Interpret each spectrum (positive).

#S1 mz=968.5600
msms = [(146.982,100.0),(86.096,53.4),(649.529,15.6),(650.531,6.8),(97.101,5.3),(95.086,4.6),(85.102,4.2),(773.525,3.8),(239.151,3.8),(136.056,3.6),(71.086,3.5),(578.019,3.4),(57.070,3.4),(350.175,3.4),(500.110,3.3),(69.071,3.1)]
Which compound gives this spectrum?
Formula: undetermined. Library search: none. Retention 425 s.

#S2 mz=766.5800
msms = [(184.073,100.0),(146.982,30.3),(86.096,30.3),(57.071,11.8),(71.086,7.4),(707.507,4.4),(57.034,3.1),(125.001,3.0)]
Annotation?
Formula: undetermined. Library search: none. Retention 432 s.

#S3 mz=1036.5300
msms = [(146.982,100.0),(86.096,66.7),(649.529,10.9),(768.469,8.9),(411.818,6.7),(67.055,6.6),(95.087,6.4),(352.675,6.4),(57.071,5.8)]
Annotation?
Formula: undetermined. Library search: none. Retention 439 s.

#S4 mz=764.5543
msms = [(146.982,100.0,"C2H5NaO4P+"),(184.073,89.7),(86.096,52.7,"C5H12N+"),(185.079,32.1),(81.071,12.2,"C6H9+"),(186.079,11.4),(71.086,10.9,"C5H11+"),(95.086,10.5,"C7H11+"),(583.621,7.5),(97.065,7.2,"C6H9O+"),(101.071,6.9),(408.406,6.8),(97.101,6.3,"C7H13+"),(185.064,6.3),(187.084,6.3),(85.955,6.0),(138.078,6.0),(57.034,5.8,"C3H5O+"),(52.965,5.0)]
Annotation?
Tentatively the lipid PC O-34:3 (C42H80NO7P, [M+Na]+). Estimated probability 0.81. Retention 452 s.

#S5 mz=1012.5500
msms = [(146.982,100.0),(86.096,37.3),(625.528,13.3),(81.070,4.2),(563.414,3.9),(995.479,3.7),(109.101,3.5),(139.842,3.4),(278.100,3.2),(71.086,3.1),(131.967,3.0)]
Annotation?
Likely siloxane background ion. A better scan would help confirm this. Estimated probability 0.93. Retention 455 s.

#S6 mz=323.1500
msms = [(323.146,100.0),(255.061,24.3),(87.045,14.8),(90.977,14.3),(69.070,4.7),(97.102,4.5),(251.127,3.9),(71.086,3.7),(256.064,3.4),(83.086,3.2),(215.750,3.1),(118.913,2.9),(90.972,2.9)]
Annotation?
Formula: undetermined. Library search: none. Retention 455 s.

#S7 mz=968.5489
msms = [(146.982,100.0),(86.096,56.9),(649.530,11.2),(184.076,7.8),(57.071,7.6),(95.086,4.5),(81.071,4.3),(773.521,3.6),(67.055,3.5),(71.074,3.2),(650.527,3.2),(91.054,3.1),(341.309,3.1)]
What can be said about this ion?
Formula: undetermined. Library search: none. Retention 459 s.

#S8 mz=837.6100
msms = [(184.073,100.0,"C5H15NO4P+"),(86.096,21.8,"C5H12N+"),(146.982,16.1),(185.077,6.8),(125.000,4.0),(226.951,3.7),(654.617,3.1)]
Annotation?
Tentative composition C47H86N2O8P+. Retention 459 s.

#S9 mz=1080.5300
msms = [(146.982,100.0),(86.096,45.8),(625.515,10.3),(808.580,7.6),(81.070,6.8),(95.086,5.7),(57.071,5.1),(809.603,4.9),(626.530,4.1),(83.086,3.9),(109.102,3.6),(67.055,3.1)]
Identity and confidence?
Formula: undetermined. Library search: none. Retention 459 s.

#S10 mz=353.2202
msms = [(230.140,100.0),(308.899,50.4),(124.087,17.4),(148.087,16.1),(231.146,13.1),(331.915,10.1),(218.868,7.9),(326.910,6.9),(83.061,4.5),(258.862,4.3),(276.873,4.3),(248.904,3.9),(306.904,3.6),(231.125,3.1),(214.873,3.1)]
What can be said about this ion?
Likely magnesium adduct ion: MgC13H35N3O4S+. Estimated probability 0.71. Retention 464 s.

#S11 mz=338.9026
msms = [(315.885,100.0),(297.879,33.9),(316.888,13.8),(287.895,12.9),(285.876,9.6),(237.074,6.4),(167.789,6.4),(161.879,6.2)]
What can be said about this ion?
Likely inorganic or metal-containing ion. Estimated probability 0.80. Retention 520 s.

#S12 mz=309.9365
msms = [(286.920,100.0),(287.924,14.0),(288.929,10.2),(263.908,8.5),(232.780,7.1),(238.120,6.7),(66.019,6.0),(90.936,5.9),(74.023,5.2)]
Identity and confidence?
Likely inorganic or metal-containing ion. Estimated probability 0.80. Retention 532 s.

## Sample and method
Instrument: Q Exactive
This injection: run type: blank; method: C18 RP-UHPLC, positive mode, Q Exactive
Project: ONR HumanStudy
